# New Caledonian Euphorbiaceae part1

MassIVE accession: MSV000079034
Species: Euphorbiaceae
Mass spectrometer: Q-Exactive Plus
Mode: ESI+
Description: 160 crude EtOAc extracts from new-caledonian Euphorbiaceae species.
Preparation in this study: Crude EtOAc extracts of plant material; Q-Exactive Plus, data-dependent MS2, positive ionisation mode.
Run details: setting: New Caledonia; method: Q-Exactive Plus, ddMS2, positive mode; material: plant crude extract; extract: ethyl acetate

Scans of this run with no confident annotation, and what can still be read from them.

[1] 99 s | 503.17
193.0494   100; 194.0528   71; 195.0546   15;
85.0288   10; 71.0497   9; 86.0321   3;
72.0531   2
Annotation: Small ions: 85.0288 C4H5O2+, 71.0497 C4H7O+. Formula: undetermined. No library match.

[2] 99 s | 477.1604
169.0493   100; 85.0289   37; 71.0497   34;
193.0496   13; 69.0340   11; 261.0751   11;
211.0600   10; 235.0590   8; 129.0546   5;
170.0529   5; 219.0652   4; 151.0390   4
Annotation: Small ions: 129.0546 C6H9O3+, 85.0289 C4H5O2+, 71.0497 C4H7O+, 69.0340 C4H5O+. Formula: undetermined. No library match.

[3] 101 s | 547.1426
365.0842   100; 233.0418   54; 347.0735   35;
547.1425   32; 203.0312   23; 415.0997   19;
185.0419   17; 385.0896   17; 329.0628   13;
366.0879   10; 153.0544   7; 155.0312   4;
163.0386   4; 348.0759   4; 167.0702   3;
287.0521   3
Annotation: Formula: undetermined. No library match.

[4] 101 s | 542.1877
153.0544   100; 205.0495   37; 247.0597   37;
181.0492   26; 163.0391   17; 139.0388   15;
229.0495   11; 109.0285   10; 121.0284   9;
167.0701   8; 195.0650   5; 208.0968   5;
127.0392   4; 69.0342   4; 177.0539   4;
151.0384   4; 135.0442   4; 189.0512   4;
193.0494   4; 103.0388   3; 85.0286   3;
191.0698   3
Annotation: Small ions: 109.0285 C6H5O2+. Formula: undetermined. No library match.

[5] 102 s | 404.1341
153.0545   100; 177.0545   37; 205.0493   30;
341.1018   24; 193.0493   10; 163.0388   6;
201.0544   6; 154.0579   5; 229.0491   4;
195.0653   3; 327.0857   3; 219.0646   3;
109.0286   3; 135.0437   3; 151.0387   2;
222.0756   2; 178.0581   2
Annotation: Formula: undetermined. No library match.

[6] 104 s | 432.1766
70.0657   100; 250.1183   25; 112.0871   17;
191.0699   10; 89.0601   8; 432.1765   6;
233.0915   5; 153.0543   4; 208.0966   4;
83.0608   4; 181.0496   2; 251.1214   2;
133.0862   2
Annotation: Small ions: 112.0871 C5H10N3+, 89.0601 C4H9O2+, 70.0657 C4H8N+. Formula: undetermined. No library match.

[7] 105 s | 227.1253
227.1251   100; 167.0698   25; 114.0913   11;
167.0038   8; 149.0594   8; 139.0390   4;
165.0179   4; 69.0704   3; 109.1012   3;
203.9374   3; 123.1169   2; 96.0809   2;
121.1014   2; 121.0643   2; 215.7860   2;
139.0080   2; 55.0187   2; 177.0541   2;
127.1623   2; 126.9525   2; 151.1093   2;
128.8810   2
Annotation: Small ions: 96.0809 C6H10N+, 69.0704 C5H9+. Formula: undetermined. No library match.

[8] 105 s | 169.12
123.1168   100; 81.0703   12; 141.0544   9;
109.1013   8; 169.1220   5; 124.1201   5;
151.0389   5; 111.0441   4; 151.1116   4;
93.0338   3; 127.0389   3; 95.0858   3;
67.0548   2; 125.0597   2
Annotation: Formula: undetermined. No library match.

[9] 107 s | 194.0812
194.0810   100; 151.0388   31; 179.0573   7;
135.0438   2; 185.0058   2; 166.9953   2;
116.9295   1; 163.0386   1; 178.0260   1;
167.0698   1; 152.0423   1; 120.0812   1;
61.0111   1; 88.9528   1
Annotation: Formula: undetermined. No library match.

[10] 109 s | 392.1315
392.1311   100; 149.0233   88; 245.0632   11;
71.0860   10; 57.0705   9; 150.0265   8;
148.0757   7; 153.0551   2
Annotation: Small ions: 71.0860 C5H11+, 57.0705 C4H9+. Formula: undetermined. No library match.

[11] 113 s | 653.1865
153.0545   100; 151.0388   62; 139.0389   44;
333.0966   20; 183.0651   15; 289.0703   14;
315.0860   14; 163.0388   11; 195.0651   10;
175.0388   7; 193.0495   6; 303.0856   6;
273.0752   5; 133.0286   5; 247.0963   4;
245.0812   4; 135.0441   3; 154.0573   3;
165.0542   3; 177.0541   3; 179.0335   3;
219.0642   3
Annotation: Small ions: 153.0545 C8H9O3+, 139.0389 C7H7O3+. Formula: undetermined. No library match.

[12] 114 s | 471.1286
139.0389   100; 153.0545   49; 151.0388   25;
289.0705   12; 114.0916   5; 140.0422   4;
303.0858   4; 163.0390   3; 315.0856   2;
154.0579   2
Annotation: Small ions: 153.0545 C8H9O3+, 139.0389 C7H7O3+, 114.0916 C6H12NO+. Formula: undetermined. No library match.

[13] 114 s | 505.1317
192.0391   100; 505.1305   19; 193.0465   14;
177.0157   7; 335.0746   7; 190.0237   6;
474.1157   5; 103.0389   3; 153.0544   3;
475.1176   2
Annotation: Formula: undetermined. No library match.

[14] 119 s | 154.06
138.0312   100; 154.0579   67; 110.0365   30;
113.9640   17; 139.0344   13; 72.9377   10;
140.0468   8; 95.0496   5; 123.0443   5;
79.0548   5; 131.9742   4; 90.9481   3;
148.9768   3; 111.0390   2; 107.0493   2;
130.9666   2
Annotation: Formula: undetermined. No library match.

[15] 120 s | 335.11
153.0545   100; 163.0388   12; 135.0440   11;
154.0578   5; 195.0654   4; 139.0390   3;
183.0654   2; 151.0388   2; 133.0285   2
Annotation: Small ions: 153.0545 C8H9O3+. Formula: undetermined. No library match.

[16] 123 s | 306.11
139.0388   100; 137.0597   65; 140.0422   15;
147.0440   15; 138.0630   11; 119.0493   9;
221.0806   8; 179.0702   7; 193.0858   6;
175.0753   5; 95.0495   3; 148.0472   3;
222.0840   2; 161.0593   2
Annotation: Small ions: 139.0388 C7H7O3+. Formula: undetermined. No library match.

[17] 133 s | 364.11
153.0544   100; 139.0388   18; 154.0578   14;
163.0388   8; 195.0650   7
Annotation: Ion formula probably C18H19O8+. What was isolated is the M+1 isotope of that ion. (p = 0.71)

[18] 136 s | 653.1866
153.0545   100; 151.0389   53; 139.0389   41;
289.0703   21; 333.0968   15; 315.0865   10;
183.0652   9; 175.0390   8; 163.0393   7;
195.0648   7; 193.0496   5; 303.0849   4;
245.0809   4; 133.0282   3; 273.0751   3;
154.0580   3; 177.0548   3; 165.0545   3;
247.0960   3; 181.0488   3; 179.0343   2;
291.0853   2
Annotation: Small ions: 139.0389 C7H7O3+. Formula: undetermined. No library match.

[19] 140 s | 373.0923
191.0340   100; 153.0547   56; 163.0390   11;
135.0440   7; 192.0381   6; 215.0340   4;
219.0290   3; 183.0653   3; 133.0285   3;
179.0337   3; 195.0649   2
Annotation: Small ions: 153.0547 C8H9O3+. Formula: undetermined. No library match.

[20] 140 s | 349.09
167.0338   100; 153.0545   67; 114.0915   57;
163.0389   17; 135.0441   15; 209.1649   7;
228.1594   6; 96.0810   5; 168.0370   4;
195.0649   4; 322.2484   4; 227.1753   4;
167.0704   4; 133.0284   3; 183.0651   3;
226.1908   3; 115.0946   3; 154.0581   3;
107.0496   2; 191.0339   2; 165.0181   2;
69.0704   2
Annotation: Small ions: 153.0545 C8H9O3+, 114.0915 C6H12NO+, 96.0810 C6H10N+. Formula: undetermined. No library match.

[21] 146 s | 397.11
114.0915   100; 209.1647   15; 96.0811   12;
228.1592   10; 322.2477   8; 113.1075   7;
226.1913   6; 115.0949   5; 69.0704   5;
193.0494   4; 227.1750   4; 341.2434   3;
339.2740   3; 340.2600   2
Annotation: Small ions: 114.0915 C6H12NO+, 113.1075 C6H13N2+, 96.0811 C6H10N+. Formula: undetermined. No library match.

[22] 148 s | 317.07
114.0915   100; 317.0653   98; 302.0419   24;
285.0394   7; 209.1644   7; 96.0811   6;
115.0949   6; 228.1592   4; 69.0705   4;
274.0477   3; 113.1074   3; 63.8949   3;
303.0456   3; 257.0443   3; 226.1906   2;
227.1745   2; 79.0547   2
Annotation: Small ions: 114.0915 C6H12NO+, 96.0811 C6H10N+. Formula: undetermined. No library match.
